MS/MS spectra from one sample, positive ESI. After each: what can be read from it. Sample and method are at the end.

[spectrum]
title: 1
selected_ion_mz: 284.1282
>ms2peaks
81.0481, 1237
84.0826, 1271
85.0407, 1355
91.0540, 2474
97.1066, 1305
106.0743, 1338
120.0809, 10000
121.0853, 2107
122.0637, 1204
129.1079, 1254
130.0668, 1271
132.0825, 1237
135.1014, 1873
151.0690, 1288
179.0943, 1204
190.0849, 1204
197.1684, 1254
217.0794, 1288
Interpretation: Tentatively O=C(Cc1ccccc1)NC(Cc1ccccc1)C(=O)O (C17H17NO3, [M+H]+). Eluted at 4.8 min.

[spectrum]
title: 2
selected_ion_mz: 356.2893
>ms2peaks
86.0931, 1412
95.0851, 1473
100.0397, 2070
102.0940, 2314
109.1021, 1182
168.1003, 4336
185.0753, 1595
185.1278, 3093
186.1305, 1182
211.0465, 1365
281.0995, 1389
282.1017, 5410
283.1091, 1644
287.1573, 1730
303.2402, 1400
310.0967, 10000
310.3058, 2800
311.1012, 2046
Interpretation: Low-mass fragments fit 109.1021 C8H13+. Eluted at 6.0 min.

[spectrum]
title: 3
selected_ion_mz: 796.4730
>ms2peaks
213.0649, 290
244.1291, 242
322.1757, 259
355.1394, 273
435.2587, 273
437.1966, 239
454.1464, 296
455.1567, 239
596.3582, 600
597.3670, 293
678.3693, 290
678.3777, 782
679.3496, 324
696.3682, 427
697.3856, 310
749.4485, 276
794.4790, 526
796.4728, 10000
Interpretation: Not annotated. Eluted at 6.0 min.

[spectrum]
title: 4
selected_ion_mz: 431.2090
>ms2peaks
84.0791, 332
105.0706, 608 C8H9+
107.0847, 611 C8H11+
119.0859, 442 C9H11+
128.9869, 426
130.0547, 351
133.0653, 10000 C9H9O+
134.0708, 1494
135.0789, 475 C9H11O+
143.0022, 306
151.0756, 759 C9H11O2+
162.0811, 332
201.0022, 374
205.1335, 430
219.0224, 317
249.1078, 1140
251.1151, 313
329.0917, 461
Interpretation: Ion formula probably C24H31O7+. This scan alone may not settle the call. (p = 0.81). Eluted at 5.9 min.

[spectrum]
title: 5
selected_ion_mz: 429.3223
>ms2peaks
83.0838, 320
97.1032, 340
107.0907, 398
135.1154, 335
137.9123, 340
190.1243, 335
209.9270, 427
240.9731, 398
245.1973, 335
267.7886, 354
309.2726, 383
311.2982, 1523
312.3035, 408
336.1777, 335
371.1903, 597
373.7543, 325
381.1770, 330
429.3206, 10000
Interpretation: Low-mass fragments fit 83.0838 C6H11+. Eluted at 7.5 min.

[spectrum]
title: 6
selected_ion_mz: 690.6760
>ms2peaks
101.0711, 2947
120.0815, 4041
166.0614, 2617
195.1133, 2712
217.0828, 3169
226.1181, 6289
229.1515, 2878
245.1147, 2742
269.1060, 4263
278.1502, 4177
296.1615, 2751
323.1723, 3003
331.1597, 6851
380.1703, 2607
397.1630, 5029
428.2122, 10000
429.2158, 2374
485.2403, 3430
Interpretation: Low-mass fragments fit 101.0711 C4H9N2O+. Eluted at 4.8 min.

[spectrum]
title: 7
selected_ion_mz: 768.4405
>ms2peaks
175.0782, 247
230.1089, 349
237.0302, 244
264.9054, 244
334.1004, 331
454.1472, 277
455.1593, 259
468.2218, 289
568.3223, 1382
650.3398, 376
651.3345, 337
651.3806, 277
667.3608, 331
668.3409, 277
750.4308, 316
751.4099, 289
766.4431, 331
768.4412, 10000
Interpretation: Precursor loses NH3 to 751.4099, H2O to 750.4308. Eluted at 5.5 min.

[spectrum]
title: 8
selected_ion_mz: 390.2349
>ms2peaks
105.0702, 1332 C8H9+
107.0486, 1550 C7H7O+
110.0708, 1924 C5H8N3+
117.0698, 1511 C9H9+
120.0796, 6519 C8H10N+
130.0636, 2166 C9H8N+
132.0797, 5913 C9H10N+
146.0974, 1689 C10H12N+
188.1417, 10000
189.1457, 2103
195.1446, 1807
207.0972, 1348
229.1495, 1426
231.1463, 2859
245.1613, 2585
266.1179, 2305
275.1213, 1503
277.1513, 5815
Interpretation: Ion formula probably C21H32N3O4+. This scan alone may not settle the call. (p = 0.73). Eluted at 4.3 min.

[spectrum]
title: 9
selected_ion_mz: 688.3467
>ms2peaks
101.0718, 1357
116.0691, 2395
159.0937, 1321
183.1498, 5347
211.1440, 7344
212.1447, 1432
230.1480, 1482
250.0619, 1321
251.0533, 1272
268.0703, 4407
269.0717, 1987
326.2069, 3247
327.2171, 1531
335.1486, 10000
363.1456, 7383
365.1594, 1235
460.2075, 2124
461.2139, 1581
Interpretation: Low-mass fragments fit 116.0691 C5H10NO2+, 101.0718 C4H9N2O+. Eluted at 5.6 min.

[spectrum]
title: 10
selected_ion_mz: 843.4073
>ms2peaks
110.0774, 163
120.0808, 158 C8H10N+
183.1532, 197
195.1156, 166
197.1275, 171
199.1097, 167
229.1560, 371
235.1098, 222
296.1984, 198
326.2088, 281
342.1809, 198
344.1846, 530
383.2310, 215
771.4255, 387
772.4215, 178
799.4177, 180 C40H56N8NaO8+
815.4125, 213 C40H56N8NaO9+
843.4061, 10000 precursor
Interpretation: Ion formula probably C41H56N8NaO10+. Another ion of the same compound would help confirm this. (p = 0.60). Eluted at 4.6 min.

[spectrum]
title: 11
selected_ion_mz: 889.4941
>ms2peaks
155.0843, 562 C12H11+
217.1370, 950
229.1588, 2871 C16H21O+
230.1610, 401
235.1479, 428 C18H19+
245.1330, 1115
263.1425, 952 C19H19O+
286.1804, 1115
360.1964, 745
383.2352, 10000
384.2374, 1804
399.2078, 558
530.3036, 375
627.3585, 2983
628.3618, 1100
889.4948, 2042
Interpretation: C46H65N8O10+; most likely C46H64N8O10 as [M+H]+. No structure assigned. (p = 0.76). Eluted at 4.1 min.
Structure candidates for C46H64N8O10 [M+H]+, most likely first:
- 0.17 CCC(C)C(NC(=O)C1CCCN1C(=O)CNC(=O)C1CCCN1C(=O)C(Cc1ccccc1)NC(=O)C1CCCN1C(=O)C(Cc1ccc(O)cc1)NC(=O)C(N)C(C)C)C(=O)O
- 0.83 something else

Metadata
Source given for the study: environmental samples
Instrument: maXis
Preparation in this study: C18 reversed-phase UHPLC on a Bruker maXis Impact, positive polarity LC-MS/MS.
Setting: cave
Material: bacterial isolate
Dataset: Cave Bacteria Metabolic Profiling
